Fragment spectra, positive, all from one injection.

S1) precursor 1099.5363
[141.0182:42] = C6H5O4+
[145.0500:42] = C6H9O4+
[159.0287:40] = C6H7O5+
[177.0395:30] = C6H9O6+
[205.1598:9]
[217.1951:20] = C16H25+
[317.0509:11] = C12H13O10+
[335.0617:10] = C12H15O11+
[353.0710:16] = C12H17O12+
[365.3227:9]
[405.3525:24] = C30H45+
[423.3633:100] = C30H47O+
[424.3659:30]
[441.3738:13] = C30H49O2+
ID: C54H83O23+; most likely C54H82O23 as [M+H]+. No structure assigned. Class: Prenol lipids. It comes off at 352 s.
Ranked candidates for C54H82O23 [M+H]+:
- AzII, CC1=C(O)C(=O)CC(OC2CC(C)(C)CC3C4=CCC5C6(C)CCC(OC7OC(C(=O)O)C(O)C(O)C7OC7OC(C(=O)O)C(O)C(O)C7OC7OC(CO)C(O)C(O)C7O)C(C)(CO)C6CCC5(C)C4(C)CCC23C)O1 0.47
- other 0.53

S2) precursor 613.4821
[109.1009:21] = C8H13+
[119.0841:15]
[121.1003:13] = C9H13+
[133.1017:11] = C10H13+
[147.1174:14] = C11H15+
[149.1311:12]
[261.2192:25]
[333.2435:11] = C21H33O3+
[335.2576:48] = C21H35O3+
[336.2626:11]
[337.2701:12]
[595.4731:15] = C39H63O4+ (H2O lost)
[611.3775:12]
[613.4848:100] = precursor
ID: Ion formula probably C39H65O5+. It comes off at 580 s.

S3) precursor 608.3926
[109.0999:11]
[123.1188:4]
[155.1107:7]
[198.1395:4]
[229.1440:7] = C12H21O4+
[239.2357:6]
[313.2776:4]
[467.3752:100]
[468.3782:29]
[469.3798:6]
[590.3817:4]
[605.5427:4]
ID: Probably PE 25:1;O, C30H58NO9P, as [M+H]+. It comes off at 479 s.

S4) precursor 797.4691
[141.0183:45] = C6H5O4+
[159.0291:14] = C6H7O5+
[203.1800:24] = C15H23+
[217.1953:15] = C16H25+
[219.1747:10] = C15H23O+
[221.1904:13] = C15H25O+
[233.1906:10] = C16H25O+
[247.2064:12] = C17H27O+
[405.3527:14] = C30H45+
[423.3630:100] = C30H47O+
[424.3664:34]
[441.3736:80] = C30H49O2+
[442.3774:27]
[599.3943:11] = C36H55O7+ (C6H14O7 lost)
ID: [M+H]+ of C42H68O14; a weak lead is Soyasaponin III, CC1(C)CC(O)C2(C)CCC3(C)C(=CCC4C5(C)CCC(OC6OC(C(=O)O)C(O)C(O)C6OC6OC(CO)C(O)C(O)C6O)C(C)(CO)C5CCC43C)C2C1 or something close to it. Class: Prenol lipids. It comes off at 355 s.
Ranked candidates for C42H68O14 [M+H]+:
- Soyasaponin III, CC1(C)CC(O)C2(C)CCC3(C)C(=CCC4C5(C)CCC(OC6OC(C(=O)O)C(O)C(O)C6OC6OC(CO)C(O)C(O)C6O)C(C)(CO)C5CCC43C)C2C1 0.69
- CC1(C)CC2C3=CCC4C5(C)CCC(OC6OC(C(=O)O)C(O)C(O)C6OC6OC(CO)C(O)C(O)C6O)C(C)(CO)C5CCC4(C)C3(C)CCC2(C)CC1O 0.07
- other 0.24

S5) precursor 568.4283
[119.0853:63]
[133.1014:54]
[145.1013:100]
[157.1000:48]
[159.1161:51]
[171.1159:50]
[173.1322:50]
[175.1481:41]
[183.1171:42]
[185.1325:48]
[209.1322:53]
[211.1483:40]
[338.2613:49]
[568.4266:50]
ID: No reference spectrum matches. No confident formula. Fragments with one fitting formula: 173.1322 C13H17+, 145.1013 C11H13+, 133.1014 C10H13+, 119.0853 C9H11+. It comes off at 581 s.

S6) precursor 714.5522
[233.2265:4] = C17H29+
[245.2270:4]
[250.2532:11] = C17H32N+
[262.2534:100] = C18H32N+
[263.2565:21]
[272.2590:6] = C16H34NO2+
[280.2635:14] = C18H34NO+
[504.4789:6] = C33H62NO2+
[516.4784:25] = C34H62NO2+ (C6H14O7 lost)
[517.4812:10]
[518.4910:6]
[534.4890:20] = C34H64NO3+ (C6H12O6 lost)
[535.4915:8]
[696.5411:8] = C40H74NO8+ (H2O lost)
ID: Tentatively the lipid HexCer 34:2;O3 (C40H75NO9, [M+H]+). It comes off at 597 s.

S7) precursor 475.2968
[251.0449:63]
[252.0478:18]
[307.1100:90] = C16H20O4P+ (C12H24 lost)
[308.1139:19]
[363.1717:100] = C20H28O4P+ (C8H16 lost)
[364.1747:16]
[419.2333:7] = C24H36O4P+ (C4H8 lost)
[420.2492:5]
ID: C28H44O4P+; most likely C28H43O4P as [M+H]+. No structure assigned. Class: Organic phosphoric acids and derivatives. This scan alone may not settle the call. It comes off at 501 s.
Ranked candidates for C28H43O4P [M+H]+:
- bis(2,4-ditert-butylphenyl) hydrogen phosphate, CC(C)(C)c1ccc(OP(=O)(O)Oc2ccc(C(C)(C)C)cc2C(C)(C)C)c(C(C)(C)C)c1 0.30
- bis(2,6-ditert-butylphenyl) hydrogen phosphate, CC(C)(C)c1cccc(C(C)(C)C)c1OP(=O)(O)Oc1c(C(C)(C)C)cccc1C(C)(C)C 0.06
- CC(C)(C)CC(C)(C)c1ccc(OP(=O)(O)Oc2ccc(C(C)(C)CC(C)(C)C)cc2)cc1 0.03
- bis(3,5-ditert-butylphenyl) hydrogen phosphate, CC(C)(C)c1cc(OP(=O)(O)Oc2cc(C(C)(C)C)cc(C(C)(C)C)c2)cc(C(C)(C)C)c1 0.03
- other 0.58

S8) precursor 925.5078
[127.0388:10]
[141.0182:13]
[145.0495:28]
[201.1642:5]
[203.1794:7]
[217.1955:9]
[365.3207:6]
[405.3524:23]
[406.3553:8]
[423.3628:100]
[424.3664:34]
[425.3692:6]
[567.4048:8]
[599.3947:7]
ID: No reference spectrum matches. No confident formula. Fragments with one fitting formula: 145.0495 C6H9O4+, 141.0182 C6H5O4+, 127.0388 C6H7O3+. It comes off at 375 s.

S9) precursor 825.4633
[141.0184:31] = C6H5O4+
[145.0478:14]
[175.1488:21] = C13H19+
[189.1646:20] = C14H21+
[203.1826:29]
[215.1805:16]
[249.1844:24] = C16H25O2+
[409.3480:29] = C29H45O+
[411.3257:13] = C28H43O2+
[439.3574:21] = C30H47O2+
[451.3549:43]
[452.3592:19]
[469.3661:100] = C31H49O3+
[470.3719:33]
ID: C43H69O15+; most likely C43H68O15 as [M+H]+. No structure assigned. It comes off at 414 s.
Ranked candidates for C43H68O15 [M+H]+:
- COC(=O)C1(C)CCC2(C)CCC3(C)C(=CCC4C5(C)CCC(OC6OC(C(=O)O)C(O)C(O)C6OC6OC(CO)C(O)C(O)C6O)C(C)(CO)C5CCC43C)C2C1 0.11
- other 0.89

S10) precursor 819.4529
[335.0282:3]
[361.0745:16] = C12H18NaO11+
[418.2142:5] = C27H30O4+•
[423.3633:5] = C30H47O+
[427.2183:9] = C18H35O11+
[427.7183:4]
[441.3752:2]
[578.2477:2]
[587.2555:4]
[587.7554:3]
[647.4017:3] = C33H59O12+ (C9H9NaO2 lost)
[647.8992:3]
[816.9479:3]
[819.4502:100] = precursor
ID: [M+Na]+ of C42H68O14; a weak lead is Soyasaponin III, CC1(C)CC(O)C2(C)CCC3(C)C(=CCC4C5(C)CCC(OC6OC(C(=O)O)C(O)C(O)C6OC6OC(CO)C(O)C(O)C6O)C(C)(CO)C5CCC43C)C2C1 or something close to it. It comes off at 354 s.
Ranked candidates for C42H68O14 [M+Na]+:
- Soyasaponin III, CC1(C)CC(O)C2(C)CCC3(C)C(=CCC4C5(C)CCC(OC6OC(C(=O)O)C(O)C(O)C6OC6OC(CO)C(O)C(O)C6O)C(C)(CO)C5CCC43C)C2C1 0.36
- CC1(C)CCC2(CO)C(O)CC3(C)C(=CCC4C5(C)CCC(OC6OC(C(=O)O)C(O)C(OC7OC(CO)C(O)C(O)C7O)C6O)C(C)(C)C5CCC43C)C2C1 0.07
- CC1(C)CCC2(CO)C(O)CC3(C)C(=CCC4C5(C)CCC(OC6OC(C(=O)O)C(O)C(O)C6OC6OC(CO)C(O)C(O)C6O)C(C)(C)C5CCC43C)C2C1 0.07
- CC1(C)CCC2(C(=O)O)CCC3(C)C(CCC4C5(C)CCCC(C)(OC6OC(C(=O)O)C(O)C(O)C6OC6OC(CO)C(O)C(O)C6O)C5CCC43C)C2(C)C1 0.04
- other 0.46

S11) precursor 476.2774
[93.0694:7] = C7H9+
[95.0862:5] = C7H11+
[107.0846:8] = C8H11+
[109.1000:7]
[121.1013:7] = C9H13+
[123.1161:6] = C9H15+
[133.1027:7]
[184.0718:6]
[216.0571:7]
[261.2191:8]
[304.2675:18]
[305.2668:7]
[335.2589:100] = C21H35O3+ (C2H8NO4P lost)
[336.2625:37]
ID: The ion is C23H43NO7P+. Class: Glycerophospholipids. This scan alone may not settle the call. It comes off at 391 s.

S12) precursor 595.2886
[95.0861:5] = C7H11+
[98.9847:9] = H4O4P+
[107.0852:5] = C8H11+
[119.0855:4] = C9H11+
[121.1005:4] = C9H13+
[133.1007:5] = C10H13+
[135.1179:5]
[155.0103:19] = C3H8O5P+
[173.0240:5]
[261.0334:5]
[261.2222:10] = C18H29O+
[335.0767:6]
[335.2589:100] = C21H35O3+
[336.2605:28]
ID: Probably LPI 18:3, C27H47O12P, as [M+H]+. It comes off at 381 s.

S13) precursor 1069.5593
[127.0387:7] = C6H7O3+
[141.0179:7] = C6H5O4+
[145.0494:28] = C6H9O4+
[147.0645:7] = C6H11O4+
[203.1800:6] = C15H23+
[217.1957:8] = C16H25+
[405.3521:20] = C30H45+
[406.3540:7]
[423.3621:100] = C30H47O+
[424.3656:32]
[441.3727:7] = C30H49O2+
[567.4050:14]
[581.3853:6]
[599.3952:9] = C36H55O7+
ID: [M+H]+ of C54H84O21; probably Soyasaponin bg, CC1=C(O)C(=O)CC(OC2CC(C)(C)CC3C4=CCC5C6(C)CCC(OC7OC(C(=O)O)C(O)C(O)C7OC7OC(CO)C(O)C(O)C7OC7OC(C)C(O)C(O)C7O)C(C)(CO)C6CCC5(C)C4(C)CCC23C)O1 or a near isomer. It comes off at 365 s.
Ranked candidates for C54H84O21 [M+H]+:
- Soyasaponin bg, CC1=C(O)C(=O)CC(OC2CC(C)(C)CC3C4=CCC5C6(C)CCC(OC7OC(C(=O)O)C(O)C(O)C7OC7OC(CO)C(O)C(O)C7OC7OC(C)C(O)C(O)C7O)C(C)(CO)C6CCC5(C)C4(C)CCC23C)O1 0.72
- other 0.28

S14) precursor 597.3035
[98.9831:5]
[109.1015:3]
[155.0092:11]
[173.0207:4] = C3H10O6P+
[261.0381:5]
[263.2355:6]
[335.0730:4]
[337.2744:100] = C21H37O3+
[338.2776:25]
[339.2810:3]
ID: Tentatively the lipid LPI 18:2 (C27H49O12P, [M+H]+). It comes off at 399 s.

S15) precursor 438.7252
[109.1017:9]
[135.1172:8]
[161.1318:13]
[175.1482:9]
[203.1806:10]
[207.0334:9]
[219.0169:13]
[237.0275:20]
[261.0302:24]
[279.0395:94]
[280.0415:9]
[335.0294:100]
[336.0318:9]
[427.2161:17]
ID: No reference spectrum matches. No confident formula. Fragments with one fitting formula: 135.1172 C10H15+, 109.1017 C8H13+. It comes off at 354 s.

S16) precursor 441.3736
[109.1006:3] = C8H13+
[135.1172:5] = C10H15+
[149.0970:5] = C10H13O+
[175.1493:3]
[177.1640:4] = C13H21+
[189.1638:5] = C14H21+
[191.1798:6] = C14H23+
[215.1780:3]
[233.1897:9] = C16H25O+
[235.1705:4]
[287.2380:17] = C20H31O+ (C10H18O lost)
[288.2414:3]
[423.3631:5] = C30H47O+ (H2O lost)
[441.3728:100] = precursor
ID: Likely 11-oxo-alpha-amyrin, CC1CCC2(C)CCC3(C)C(=CC(=O)C4C5(C)CCC(O)C(C)(C)C5CCC43C)C2C1C (C30H48O2, [M+H]+). Class: Prenol lipids. It comes off at 568 s.
Ranked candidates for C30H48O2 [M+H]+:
- 11-oxo-alpha-amyrin, CC1CCC2(C)CCC3(C)C(=CC(=O)C4C5(C)CCC(O)C(C)(C)C5CCC43C)C2C1C 0.73
- 11-oxo-beta-amyrin, CC1(C)CCC2(C)CCC3(C)C(=CC(=O)C4C5(C)CCC(O)C(C)(C)C5CCC43C)C2C1 0.16
- other 0.11

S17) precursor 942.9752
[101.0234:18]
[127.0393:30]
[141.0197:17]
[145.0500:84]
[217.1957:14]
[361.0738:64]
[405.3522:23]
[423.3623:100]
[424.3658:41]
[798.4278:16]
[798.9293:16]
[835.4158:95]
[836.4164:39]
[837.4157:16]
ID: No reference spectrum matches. No confident formula. Fragments with one fitting formula: 127.0393 C6H7O3+, 101.0234 C4H5O3+. It comes off at 377 s.

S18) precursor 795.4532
[141.0179:40] = C6H5O4+
[159.0285:12] = C6H7O5+
[201.1641:8] = C15H21+
[203.1795:8] = C15H23+
[215.1790:8] = C16H23+
[219.1750:17] = C15H23O+
[245.1899:20] = C17H25O+
[273.2209:8] = C19H29O+
[381.3162:13] = C27H41O+
[409.3454:8] = C29H45O+
[421.3470:60] = C30H45O+
[422.3512:21]
[439.3575:100] = C30H47O2+
[440.3607:33]
ID: [M+H]+ of C42H66O14; probably CC1(C)CC(=O)C2(C)CCC3(C)C(=CCC4C5(C)CCC(OC6OC(C(=O)O)C(O)C(O)C6OC6OC(CO)C(O)C(O)C6O)C(C)(CO)C5CCC43C)C2C1 or a near isomer. It comes off at 368 s.

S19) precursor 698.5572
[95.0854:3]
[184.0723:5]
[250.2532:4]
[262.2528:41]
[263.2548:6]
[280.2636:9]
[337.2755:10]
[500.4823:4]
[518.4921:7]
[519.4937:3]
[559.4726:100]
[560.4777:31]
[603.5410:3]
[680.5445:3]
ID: The ion is C40H76NO8+. Much of the strong signal is not assigned to this ion. It comes off at 614 s.

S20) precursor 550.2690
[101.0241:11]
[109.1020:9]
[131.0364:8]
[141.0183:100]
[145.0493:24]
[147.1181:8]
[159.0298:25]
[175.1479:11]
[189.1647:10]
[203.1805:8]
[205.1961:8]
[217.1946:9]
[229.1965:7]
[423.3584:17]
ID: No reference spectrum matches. No confident formula. Fragments with one fitting formula: 141.0183 C6H5O4+. It comes off at 359 s.

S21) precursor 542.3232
[81.0729:6]
[104.1040:10]
[146.9815:100] = C2H5NaO4P+
[163.1483:5] = C12H19+
[184.0751:7] = C12H10NO+
[337.2087:6]
[337.2750:81] = C21H37O3+
[338.2728:9]
[339.2811:5]
[359.2545:6] = C21H36NaO3+ (C5H14NO4P lost)
[473.1920:6]
[483.2488:57] = C23H41NaO7P+ (C3H9N lost)
[484.2486:22]
[542.3204:19] = precursor
ID: C26H50NNaO7P+; most likely C26H50NO7P as [M+Na]+. No structure assigned. Class: Glycerophospholipids. It comes off at 404 s.

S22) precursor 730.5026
[184.0726:7] = C5H15NO4P+
[259.2057:14] = C18H27O+
[277.2167:15] = C18H29O2+
[282.2807:8]
[313.2733:21] = C19H37O3+
[314.2783:7]
[531.4417:14] = C34H59O4+ (C5H14NO5P lost)
[571.4705:49] = C37H63O4+ (C2H10NO5P lost)
[572.4733:25]
[573.4877:21] = C37H65O4+ (C2H8NO5P lost)
[574.4918:7]
[589.4823:100] = C37H65O5+ (C2H8NO4P lost)
[590.4871:41]
[591.4894:10]
ID: Ion formula probably C39H73NO9P+. Class: Glycerophospholipids. It comes off at 575 s.

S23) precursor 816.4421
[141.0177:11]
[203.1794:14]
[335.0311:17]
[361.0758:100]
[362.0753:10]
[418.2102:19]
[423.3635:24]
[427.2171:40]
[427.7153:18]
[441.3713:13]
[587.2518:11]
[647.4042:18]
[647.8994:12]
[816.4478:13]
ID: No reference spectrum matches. No confident formula. It comes off at 356 s.

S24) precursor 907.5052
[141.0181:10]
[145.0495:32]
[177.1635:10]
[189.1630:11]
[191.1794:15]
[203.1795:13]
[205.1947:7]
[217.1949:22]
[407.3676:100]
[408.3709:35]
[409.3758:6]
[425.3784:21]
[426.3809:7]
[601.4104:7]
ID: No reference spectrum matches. No confident formula. Fragments with one fitting formula: 145.0495 C6H9O4+. It comes off at 388 s.

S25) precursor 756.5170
[184.0735:53] = C5H15NO4P+
[261.2224:4]
[263.2363:4]
[317.2472:9] = C21H33O2+
[597.4890:100] = C39H65O4+ (C2H10NO5P lost)
[598.4918:43]
[599.4940:8]
[738.5075:4]
ID: Tentatively the lipid PE 36:4;O (C41H74NO9P, [M+H]+). It comes off at 550 s.

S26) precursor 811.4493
[141.0182:100] = C6H5O4+
[159.0288:55] = C6H7O5+
[177.0403:26] = C6H9O6+
[189.1640:12] = C14H21+
[203.1794:28] = C15H23+
[217.1951:19] = C16H25+
[221.1881:13]
[233.1906:13] = C16H25O+
[247.2055:14] = C17H27O+
[405.3555:13]
[423.3630:94] = C30H47O+
[424.3668:32]
[441.3741:69] = C30H49O2+
[442.3775:22]
ID: [M+H]+ of C42H66O15; probably CC1(C)CC(O)C2(C)CCC3(C)C(=CCC4C5(C)CCC(OC6OC(C(=O)O)C(O)C(O)C6OC6OC(C(=O)O)C(O)C(O)C6O)C(C)(CO)C5CCC43C)C2C1 or a near isomer. It comes off at 353 s.

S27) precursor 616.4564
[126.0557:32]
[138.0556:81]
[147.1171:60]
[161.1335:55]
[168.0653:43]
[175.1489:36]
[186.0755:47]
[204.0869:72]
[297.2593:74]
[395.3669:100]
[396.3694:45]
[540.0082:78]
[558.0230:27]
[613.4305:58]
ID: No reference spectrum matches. No confident formula. Fragments with one fitting formula: 168.0653 C8H10NO3+, 147.1171 C11H15+, 138.0556 C7H8NO2+. It comes off at 544 s.

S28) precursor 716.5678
[262.2535:18] = C18H32N+
[264.2693:9] = C18H34N+
[272.2584:11] = C16H34NO2+
[282.2813:24]
[300.2931:5]
[516.4811:6]
[518.4928:8] = C34H64NO2+ (C6H14O7 lost)
[536.5048:100] = C34H66NO3+ (C6H12O6 lost)
[537.5075:40]
[538.5085:6]
[554.5180:29]
[555.5187:12]
[572.4802:16] = C37H64O4+•
[573.4777:7]
ID: C40H78NO9+; most likely C40H77NO9 as [M+H]+. No structure assigned. Class: Sphingolipids. This scan alone may not settle the call. It comes off at 613 s.

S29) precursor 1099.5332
[127.0390:8] = C6H7O3+
[141.0179:30] = C6H5O4+
[145.0495:30] = C6H9O4+
[159.0288:25] = C6H7O5+
[177.0399:17] = C6H9O6+
[217.1955:10] = C16H25+
[317.0502:7] = C12H13O10+
[353.0723:10] = C12H17O12+
[405.3518:19] = C30H45+
[406.3560:6]
[423.3631:100] = C30H47O+
[424.3663:30]
[441.3734:16] = C30H49O2+
[567.4053:9]
ID: C54H83O23+; most likely C54H82O23 as [M+H]+. No structure assigned. Class: Prenol lipids. It comes off at 358 s.
Ranked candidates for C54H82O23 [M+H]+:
- AzII, CC1=C(O)C(=O)CC(OC2CC(C)(C)CC3C4=CCC5C6(C)CCC(OC7OC(C(=O)O)C(O)C(O)C7OC7OC(C(=O)O)C(O)C(O)C7OC7OC(CO)C(O)C(O)C7O)C(C)(CO)C6CCC5(C)C4(C)CCC23C)O1 0.47
- other 0.53

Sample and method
Source given for the study: food metagenome
Acquired on: maXis
Preparation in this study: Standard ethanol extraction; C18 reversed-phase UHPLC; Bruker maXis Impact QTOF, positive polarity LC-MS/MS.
This injection: method: C18 RP-UHPLC, positive mode, maXis Impact; extract: ethanol
Study: GFOP - Food - Plate11 grain nut
